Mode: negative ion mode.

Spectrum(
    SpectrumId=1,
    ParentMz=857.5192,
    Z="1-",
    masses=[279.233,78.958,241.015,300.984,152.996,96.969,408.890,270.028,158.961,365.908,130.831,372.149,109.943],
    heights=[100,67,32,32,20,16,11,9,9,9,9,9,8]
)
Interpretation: Best ion formula, uncertain: C45H78O13P-. This scan alone may not settle the call. tR 399 s. Energy setting: 40.

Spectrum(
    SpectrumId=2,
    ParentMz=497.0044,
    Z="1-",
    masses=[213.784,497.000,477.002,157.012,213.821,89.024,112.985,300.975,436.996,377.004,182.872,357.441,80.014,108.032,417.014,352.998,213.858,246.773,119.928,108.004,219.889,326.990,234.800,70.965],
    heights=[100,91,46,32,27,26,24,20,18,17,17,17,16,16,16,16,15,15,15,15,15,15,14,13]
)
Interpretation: Unassigned. The spectrum may be mixed. tR 421 s. Energy setting: 40.

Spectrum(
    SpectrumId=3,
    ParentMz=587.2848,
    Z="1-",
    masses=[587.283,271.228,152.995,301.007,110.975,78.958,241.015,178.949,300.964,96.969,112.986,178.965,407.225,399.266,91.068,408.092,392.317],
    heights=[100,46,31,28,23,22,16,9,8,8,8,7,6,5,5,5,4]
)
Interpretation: Ranked ion formulas (unconfirmed): C26H44N4O9P- (score 0.69, explains 86%). Assuming C26H44N4O9P-: assigned ions: 178.949 C2N2O6P-, 96.969 H2O4P-, 78.958 O3P-. tR 445 s. Energy setting: 40.

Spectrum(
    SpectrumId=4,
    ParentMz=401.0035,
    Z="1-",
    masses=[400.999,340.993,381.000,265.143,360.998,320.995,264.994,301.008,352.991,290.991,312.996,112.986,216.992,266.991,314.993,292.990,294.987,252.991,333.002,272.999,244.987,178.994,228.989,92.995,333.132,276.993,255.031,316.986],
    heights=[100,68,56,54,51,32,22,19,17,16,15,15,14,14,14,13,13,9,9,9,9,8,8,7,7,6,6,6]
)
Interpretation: Not annotated. The spectrum may be mixed. tR 403 s. Energy setting: 40.

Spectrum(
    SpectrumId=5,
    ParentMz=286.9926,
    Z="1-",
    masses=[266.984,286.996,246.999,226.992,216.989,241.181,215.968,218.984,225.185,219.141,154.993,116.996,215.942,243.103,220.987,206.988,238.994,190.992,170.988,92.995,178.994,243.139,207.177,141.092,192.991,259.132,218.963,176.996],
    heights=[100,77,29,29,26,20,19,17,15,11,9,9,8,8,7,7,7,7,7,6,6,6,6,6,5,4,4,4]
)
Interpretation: Losses from the precursor: HF to 266.984. The spectrum may be mixed. tR 405 s. Energy setting: 40.

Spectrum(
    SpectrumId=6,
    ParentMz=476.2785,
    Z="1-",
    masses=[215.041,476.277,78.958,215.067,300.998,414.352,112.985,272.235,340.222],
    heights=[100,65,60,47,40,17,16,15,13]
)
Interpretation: Best ion formula, uncertain: C23H43NO7P-. This scan alone may not settle the call. The spectrum may be mixed. tR 466 s. Energy setting: 40.

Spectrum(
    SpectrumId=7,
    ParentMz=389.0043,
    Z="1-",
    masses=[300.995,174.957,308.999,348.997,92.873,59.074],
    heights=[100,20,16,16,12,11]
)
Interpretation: Ranked ion formulas (unconfirmed): C11H9N4O10S- (score 0.16, explains 88%). tR 455 s. Energy setting: 40.

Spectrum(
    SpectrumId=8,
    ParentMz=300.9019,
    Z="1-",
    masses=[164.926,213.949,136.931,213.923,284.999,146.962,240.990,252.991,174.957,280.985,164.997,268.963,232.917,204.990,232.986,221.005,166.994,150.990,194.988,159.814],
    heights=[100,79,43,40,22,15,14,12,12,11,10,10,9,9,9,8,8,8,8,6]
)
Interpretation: Likely inorganic or metal-containing ion. The spectrum may be mixed. tR 464 s. Energy setting: 40.

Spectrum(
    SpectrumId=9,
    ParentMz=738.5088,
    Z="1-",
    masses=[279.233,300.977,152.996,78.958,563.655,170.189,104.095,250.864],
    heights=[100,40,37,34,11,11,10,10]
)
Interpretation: Composition C41H73NO8P-; not identified further. tR 405 s. Energy setting: 40.

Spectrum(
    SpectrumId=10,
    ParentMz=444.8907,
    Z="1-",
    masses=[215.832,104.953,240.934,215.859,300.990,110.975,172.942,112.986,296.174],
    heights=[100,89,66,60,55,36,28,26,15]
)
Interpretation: Likely inorganic or metal-containing ion. The spectrum may be mixed. tR 483 s. Energy setting: 40.

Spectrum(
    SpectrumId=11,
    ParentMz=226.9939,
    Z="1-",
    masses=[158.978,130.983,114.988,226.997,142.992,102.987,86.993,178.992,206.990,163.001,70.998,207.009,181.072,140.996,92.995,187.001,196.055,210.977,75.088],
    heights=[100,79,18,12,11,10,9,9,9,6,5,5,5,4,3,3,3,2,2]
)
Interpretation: Best ion formula, uncertain: C5H2F7O2-. This spectrum alone may not be enough to confirm it. Some main peaks are unassigned, so the spectrum may be mixed. The spectrum may be mixed. tR 461 s. Energy setting: 40.

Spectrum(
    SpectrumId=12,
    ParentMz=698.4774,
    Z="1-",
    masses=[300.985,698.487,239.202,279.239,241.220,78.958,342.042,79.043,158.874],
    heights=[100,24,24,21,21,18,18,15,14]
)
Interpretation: Best ion formula, uncertain: C38H69NO8P-. tR 473 s. Energy setting: 40.

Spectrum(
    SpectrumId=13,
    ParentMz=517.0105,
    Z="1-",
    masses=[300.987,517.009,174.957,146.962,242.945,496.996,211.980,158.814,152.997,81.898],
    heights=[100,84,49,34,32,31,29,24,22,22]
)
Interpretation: Likely inorganic or metal-containing ion. The spectrum may be mixed. tR 427 s. Energy setting: 40.

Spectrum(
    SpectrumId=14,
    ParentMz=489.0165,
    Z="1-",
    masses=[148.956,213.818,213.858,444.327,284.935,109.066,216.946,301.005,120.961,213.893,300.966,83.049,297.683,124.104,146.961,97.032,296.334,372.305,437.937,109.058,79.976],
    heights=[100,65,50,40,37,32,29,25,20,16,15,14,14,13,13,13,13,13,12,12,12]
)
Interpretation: Likely inorganic or metal-containing ion. The spectrum may be mixed. tR 439 s. Energy setting: 40.

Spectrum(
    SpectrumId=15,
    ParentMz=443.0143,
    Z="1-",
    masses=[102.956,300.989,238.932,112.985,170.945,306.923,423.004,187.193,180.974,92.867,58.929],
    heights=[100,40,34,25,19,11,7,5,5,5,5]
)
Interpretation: Likely inorganic or metal-containing ion. The spectrum may be mixed. tR 467 s. Energy setting: 40.

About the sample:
Organism: Triticum aestivum
MS platform: Thermo Q Exactive HF-X Orbitrap
Preparation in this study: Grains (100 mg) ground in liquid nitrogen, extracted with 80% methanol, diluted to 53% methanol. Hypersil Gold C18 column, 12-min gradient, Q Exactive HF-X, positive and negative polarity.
Strain: Zhengmai 7698
Extract: 80% methanol
Material: grain
Method: negative polarity, C18
Run details: chromatography: Reversed phase; Thermo Hypersil GOLD C18 (100 x 2.1mm, 1.9um)
Data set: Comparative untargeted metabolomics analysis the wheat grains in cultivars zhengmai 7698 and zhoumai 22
